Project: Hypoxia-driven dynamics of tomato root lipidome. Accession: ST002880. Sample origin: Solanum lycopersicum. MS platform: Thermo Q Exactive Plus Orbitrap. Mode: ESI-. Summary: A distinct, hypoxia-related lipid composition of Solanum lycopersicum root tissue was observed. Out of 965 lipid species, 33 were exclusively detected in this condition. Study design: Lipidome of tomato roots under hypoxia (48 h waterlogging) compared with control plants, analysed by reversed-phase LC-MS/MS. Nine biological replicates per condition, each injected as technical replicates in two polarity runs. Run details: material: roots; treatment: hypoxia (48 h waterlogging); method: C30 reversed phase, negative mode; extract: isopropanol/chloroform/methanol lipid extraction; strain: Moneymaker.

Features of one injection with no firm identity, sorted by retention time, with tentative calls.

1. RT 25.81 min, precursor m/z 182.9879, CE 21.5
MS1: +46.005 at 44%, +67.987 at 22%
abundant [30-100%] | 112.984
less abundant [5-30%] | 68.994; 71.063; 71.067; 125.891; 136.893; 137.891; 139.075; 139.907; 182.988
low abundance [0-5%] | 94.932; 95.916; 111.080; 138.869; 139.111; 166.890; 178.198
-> Reads as inorganic or metal-containing ion.

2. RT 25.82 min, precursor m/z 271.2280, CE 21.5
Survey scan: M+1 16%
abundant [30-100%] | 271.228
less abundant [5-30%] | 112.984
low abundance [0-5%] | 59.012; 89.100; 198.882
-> Best ion formula, uncertain: C16H31O3-.

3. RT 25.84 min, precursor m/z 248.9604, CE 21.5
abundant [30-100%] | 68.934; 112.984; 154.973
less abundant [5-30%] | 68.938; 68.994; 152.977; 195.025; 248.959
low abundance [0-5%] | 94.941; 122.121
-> Reads as inorganic or metal-containing ion.

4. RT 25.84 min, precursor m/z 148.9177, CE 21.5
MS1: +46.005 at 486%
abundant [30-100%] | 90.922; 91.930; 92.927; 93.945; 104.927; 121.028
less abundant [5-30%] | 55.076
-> Reads as inorganic or metal-containing ion. This scan alone may not settle the call.

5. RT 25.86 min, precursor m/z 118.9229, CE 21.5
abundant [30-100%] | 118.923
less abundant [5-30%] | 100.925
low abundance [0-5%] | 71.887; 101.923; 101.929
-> Reads as inorganic or metal-containing ion. The spectrum may be mixed.

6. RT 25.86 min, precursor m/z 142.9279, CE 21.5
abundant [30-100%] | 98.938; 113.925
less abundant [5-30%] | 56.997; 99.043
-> Reads as inorganic or metal-containing ion. The spectrum may be mixed.

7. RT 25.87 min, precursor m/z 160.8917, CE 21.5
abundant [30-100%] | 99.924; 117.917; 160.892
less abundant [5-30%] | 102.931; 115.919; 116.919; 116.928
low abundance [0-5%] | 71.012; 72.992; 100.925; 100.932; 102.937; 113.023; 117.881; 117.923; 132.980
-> Reads as inorganic or metal-containing ion. The spectrum may be mixed.

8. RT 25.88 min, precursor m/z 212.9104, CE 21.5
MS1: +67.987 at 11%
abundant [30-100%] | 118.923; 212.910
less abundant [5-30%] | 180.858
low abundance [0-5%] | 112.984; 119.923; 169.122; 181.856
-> Reads as inorganic or metal-containing ion.

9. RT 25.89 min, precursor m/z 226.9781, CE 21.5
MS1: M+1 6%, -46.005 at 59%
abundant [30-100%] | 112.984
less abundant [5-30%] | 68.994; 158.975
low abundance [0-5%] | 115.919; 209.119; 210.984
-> Reads as inorganic or metal-containing ion. This scan alone may not settle the call.

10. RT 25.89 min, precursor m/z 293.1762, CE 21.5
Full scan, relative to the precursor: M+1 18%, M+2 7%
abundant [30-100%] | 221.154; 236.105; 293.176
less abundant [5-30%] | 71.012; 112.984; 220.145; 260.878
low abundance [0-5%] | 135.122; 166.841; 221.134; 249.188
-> Likely formula C17H26O4 ([M-H]-, ion C17H25O4-). This scan alone may not settle the call.

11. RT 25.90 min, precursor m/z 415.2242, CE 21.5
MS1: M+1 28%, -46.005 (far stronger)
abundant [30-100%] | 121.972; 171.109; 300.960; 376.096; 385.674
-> Best ion formula, uncertain: C23H31N2O5-. This ion alone may not settle the call. Some main peaks are unassigned, so the spectrum may be mixed.

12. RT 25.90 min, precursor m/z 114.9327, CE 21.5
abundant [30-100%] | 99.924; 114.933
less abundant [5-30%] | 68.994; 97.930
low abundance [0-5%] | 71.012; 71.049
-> Reads as inorganic or metal-containing ion. This scan alone may not settle the call.

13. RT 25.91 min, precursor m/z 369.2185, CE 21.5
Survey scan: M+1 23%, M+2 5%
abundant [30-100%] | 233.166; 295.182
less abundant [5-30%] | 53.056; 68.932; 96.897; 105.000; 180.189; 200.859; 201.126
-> Assigned ions: 295.182 C19H23N2O-, 233.166 C14H21N2O-. Best ion formula, uncertain: C22H29N2O3-.

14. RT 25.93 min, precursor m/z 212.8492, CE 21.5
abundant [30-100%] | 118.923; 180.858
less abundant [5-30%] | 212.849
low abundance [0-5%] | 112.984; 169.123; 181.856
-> Reads as inorganic or metal-containing ion. The spectrum may be mixed.

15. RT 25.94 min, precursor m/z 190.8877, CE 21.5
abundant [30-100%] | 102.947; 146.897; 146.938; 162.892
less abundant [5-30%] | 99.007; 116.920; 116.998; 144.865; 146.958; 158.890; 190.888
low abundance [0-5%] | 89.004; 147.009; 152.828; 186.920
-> Reads as inorganic or metal-containing ion. The spectrum may be mixed.

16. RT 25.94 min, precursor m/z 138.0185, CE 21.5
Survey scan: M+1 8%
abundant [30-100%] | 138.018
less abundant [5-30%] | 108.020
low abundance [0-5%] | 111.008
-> Reads as inorganic or metal-containing ion. This scan alone may not settle the call.

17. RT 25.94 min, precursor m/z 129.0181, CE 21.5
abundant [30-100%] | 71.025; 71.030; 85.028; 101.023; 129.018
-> Reads as inorganic or metal-containing ion. This scan alone may not settle the call. The spectrum may be mixed.

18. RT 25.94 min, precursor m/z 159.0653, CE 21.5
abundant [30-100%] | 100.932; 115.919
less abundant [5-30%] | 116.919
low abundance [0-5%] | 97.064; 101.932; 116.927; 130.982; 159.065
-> Reads as inorganic or metal-containing ion. The spectrum may be mixed.

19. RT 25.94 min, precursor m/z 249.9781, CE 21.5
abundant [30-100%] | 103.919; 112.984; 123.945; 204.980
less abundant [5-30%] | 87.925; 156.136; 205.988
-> Reads as inorganic or metal-containing ion. The spectrum may be mixed.
